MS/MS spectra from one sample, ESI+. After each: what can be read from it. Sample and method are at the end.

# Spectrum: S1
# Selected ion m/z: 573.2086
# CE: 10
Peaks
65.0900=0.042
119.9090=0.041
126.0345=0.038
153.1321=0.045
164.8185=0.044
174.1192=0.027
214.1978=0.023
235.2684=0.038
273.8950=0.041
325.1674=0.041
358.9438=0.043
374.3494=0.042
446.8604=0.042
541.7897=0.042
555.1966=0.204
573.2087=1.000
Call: Composition C28H33N2O11+; not identified further. A better scan would help confirm this.

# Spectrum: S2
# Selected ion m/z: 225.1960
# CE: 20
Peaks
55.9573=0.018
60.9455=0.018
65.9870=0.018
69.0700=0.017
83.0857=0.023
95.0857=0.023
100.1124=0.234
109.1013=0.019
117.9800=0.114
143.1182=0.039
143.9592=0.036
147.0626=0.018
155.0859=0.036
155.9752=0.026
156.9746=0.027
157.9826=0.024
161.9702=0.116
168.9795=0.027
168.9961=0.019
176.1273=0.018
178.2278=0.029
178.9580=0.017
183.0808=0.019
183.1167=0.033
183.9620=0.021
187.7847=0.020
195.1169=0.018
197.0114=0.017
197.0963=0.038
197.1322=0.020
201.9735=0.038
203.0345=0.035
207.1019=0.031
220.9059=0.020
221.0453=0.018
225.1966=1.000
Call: Likely formula C13H24N2O ([M+H]+, ion C13H25N2O+).

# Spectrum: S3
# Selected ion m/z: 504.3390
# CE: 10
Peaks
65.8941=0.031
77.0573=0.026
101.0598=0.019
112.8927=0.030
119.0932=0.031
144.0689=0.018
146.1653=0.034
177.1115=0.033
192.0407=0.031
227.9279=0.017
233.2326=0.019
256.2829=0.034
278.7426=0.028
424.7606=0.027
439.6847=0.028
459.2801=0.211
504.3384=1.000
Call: By mass alone: 146.1653 C7H20N3+, 101.0598 C5H9O2+.

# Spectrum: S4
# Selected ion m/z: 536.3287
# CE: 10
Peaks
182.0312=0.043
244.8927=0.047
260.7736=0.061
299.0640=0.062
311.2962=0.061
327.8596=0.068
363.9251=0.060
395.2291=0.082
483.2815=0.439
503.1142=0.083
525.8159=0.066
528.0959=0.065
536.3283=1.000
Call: Best ion formula, uncertain: C22H50NO13+. A better scan would help confirm this.

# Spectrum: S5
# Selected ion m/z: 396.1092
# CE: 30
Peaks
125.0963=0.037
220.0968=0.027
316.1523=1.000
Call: Neutral losses: SO3 to 316.1523. Tentative formulas, best first: C16H23NNaO7S+, score 0.17.

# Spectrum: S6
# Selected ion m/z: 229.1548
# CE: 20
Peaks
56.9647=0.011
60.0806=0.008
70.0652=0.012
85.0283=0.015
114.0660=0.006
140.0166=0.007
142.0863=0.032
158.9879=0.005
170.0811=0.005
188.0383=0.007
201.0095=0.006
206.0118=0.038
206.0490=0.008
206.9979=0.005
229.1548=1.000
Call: Composition C11H21N2O3+; not identified further. A better scan would help confirm this.

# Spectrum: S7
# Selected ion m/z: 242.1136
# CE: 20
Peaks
65.0515=0.007
84.9599=0.010
89.0597=0.020 <C4H9O2+>
90.0630=0.017
91.0640=0.016
112.0215=0.010
114.0664=0.104 <C4H8N3O+>
157.0061=0.017
160.0833=0.010
161.1326=0.012
168.0576=0.010
173.0002=0.013
175.0164=0.015
178.0180=0.010
178.2286=0.015
186.0687=0.012
186.0918=0.012
191.1633=0.009
196.1337=0.010
200.9829=0.014
201.0371=0.010
212.0699=0.010
214.0867=0.009
219.0340=0.012
224.1032=0.188 <C10H14N3O3+ (H2O lost)>
224.1284=0.012
237.0441=0.012
239.9985=0.009
242.1140=1.000 <C10H16N3O4+ precursor>
Call: Likely formula C10H15N3O4 ([M+H]+, ion C10H16N3O4+). Confidence 0.81.

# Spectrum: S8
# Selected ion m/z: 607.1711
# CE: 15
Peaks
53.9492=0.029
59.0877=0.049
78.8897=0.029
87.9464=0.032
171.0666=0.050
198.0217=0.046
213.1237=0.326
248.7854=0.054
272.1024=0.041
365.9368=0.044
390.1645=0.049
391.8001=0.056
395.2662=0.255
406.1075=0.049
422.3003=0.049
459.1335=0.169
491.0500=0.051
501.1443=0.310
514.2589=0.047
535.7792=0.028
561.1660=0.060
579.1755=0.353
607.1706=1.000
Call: Neutral losses: CO to 579.1755, CH2O2 to 561.1660. By mass alone: 171.0666 C9H7N4+.

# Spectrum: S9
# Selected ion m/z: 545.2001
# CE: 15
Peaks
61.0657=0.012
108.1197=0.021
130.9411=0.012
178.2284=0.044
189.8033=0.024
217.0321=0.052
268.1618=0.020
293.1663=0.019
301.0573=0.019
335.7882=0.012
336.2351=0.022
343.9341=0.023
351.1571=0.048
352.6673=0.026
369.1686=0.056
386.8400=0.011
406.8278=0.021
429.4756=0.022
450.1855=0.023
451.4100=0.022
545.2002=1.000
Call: Composition C26H34NaO11+; not identified further.

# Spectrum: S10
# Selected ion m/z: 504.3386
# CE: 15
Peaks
51.0507=0.024
55.9193=0.023
89.0601=0.139 <C4H9O2+>
110.8806=0.027
114.0662=0.054
133.0861=0.212 <C6H13O3+>
139.9742=0.024
160.1680=0.023
177.1124=0.135 <C8H17O4+>
221.1388=0.047 <C10H21O5+>
265.1654=0.025
283.1755=0.045 <C12H27O7+>
300.0620=0.025
321.9160=0.025
328.1526=0.077
341.1579=0.021
371.2284=0.053 <C16H35O9+>
387.3852=0.025
415.2553=0.031 <C18H39O10+ (C4H11NO lost)>
419.2889=0.025
440.4700=0.031
459.2432=0.037
459.2803=0.685 <C20H43O11+ (C2H7N lost)>
465.9192=0.027
473.7152=0.021
480.1411=0.030
484.2390=0.022
504.3387=1.000 <C22H50NO11+ precursor>
Call: Best ion formula, uncertain: C22H50NO11+. Confidence 0.50.
Structure candidates for C22H46O11 [M+NH4]+, most likely first: CCOCCOCCOCCOCCOCCOCCOCCOCCOCCOCCO, p=0.43; none of these, p=0.57

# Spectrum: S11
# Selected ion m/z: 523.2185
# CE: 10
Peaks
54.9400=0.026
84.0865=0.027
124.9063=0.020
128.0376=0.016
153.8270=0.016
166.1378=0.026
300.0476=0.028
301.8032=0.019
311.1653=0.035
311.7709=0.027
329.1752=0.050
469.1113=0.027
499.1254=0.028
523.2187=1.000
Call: Composition C26H35O11+; not identified further. A better scan would help confirm this.

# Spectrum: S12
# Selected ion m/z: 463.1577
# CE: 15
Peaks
101.8672=0.024
122.9433=0.022
122.9905=0.020
210.8867=0.022
266.1152=0.021
287.0909=0.073 <C16H15O5+>
287.1254=1.000 <C15H20NaO4+>
364.7401=0.021
406.8209=0.023
463.1585=0.216 <C21H28NaO10+ precursor>
Call: Best ion formula, uncertain: C21H28NaO10+. Confidence 0.74.

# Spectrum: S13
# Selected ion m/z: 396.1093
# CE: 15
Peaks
316.1522=1.000 <C16H23NNaO4+ (SO3 lost)>
379.1417=0.031
396.1078=0.075 <C16H23NNaO7S+ precursor>
Call: Best ion formula, uncertain: C16H23NNaO7S+. Confidence 0.66.

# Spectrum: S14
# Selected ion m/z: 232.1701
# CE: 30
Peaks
55.0543=0.043 <C4H7+>
56.9650=0.049
70.0653=0.068 <C4H8N+>
84.9599=0.139
91.0544=0.067 <C7H7+>
102.9706=0.065
110.0967=0.042 <C7H12N+>
111.1044=0.025
121.0652=0.523 <C8H9O+>
132.0488=0.044
137.0121=0.038
147.0807=0.105 <C10H11O+ (C5H11N lost)>
152.9655=0.042
155.9750=0.060
158.0813=0.072
158.9282=0.060
159.0811=0.199 <C11H11O+ (C4H11N lost)>
161.0959=0.056 <C11H13O+ (C4H9N lost)>
166.9794=0.383
173.0964=0.046 <C12H13O+ (C3H9N lost)>
174.1282=1.000 <C12H16N+ (C3H6O lost)>
176.9389=0.097
180.9952=0.046
186.0916=0.177
186.1129=0.044
186.9233=0.044
190.9448=0.057
201.1280=0.290 <C14H17O+ (CH5N lost)>
204.1028=0.048
208.9555=0.384
208.9901=0.618
209.0494=0.075
214.1444=0.076
226.9661=0.065
227.0004=0.068
232.1694=0.353 <C15H22NO+ precursor>
Call: Best ion formula, uncertain: C15H22NO+. Confidence 0.65.

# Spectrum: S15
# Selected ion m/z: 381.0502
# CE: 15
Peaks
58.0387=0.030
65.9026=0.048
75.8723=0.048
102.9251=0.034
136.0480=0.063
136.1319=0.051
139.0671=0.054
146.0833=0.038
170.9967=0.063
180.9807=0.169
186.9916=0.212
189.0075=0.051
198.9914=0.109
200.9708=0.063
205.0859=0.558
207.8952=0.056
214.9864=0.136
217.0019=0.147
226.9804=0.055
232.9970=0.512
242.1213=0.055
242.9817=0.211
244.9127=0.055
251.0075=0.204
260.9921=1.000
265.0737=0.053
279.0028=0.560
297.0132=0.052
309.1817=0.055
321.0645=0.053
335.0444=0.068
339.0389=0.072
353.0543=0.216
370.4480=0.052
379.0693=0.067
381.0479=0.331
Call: Reads as inorganic or metal-containing ion. A better scan would help confirm this. Confidence 0.78.

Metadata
Species named by the depositors: Homo sapiens
Title: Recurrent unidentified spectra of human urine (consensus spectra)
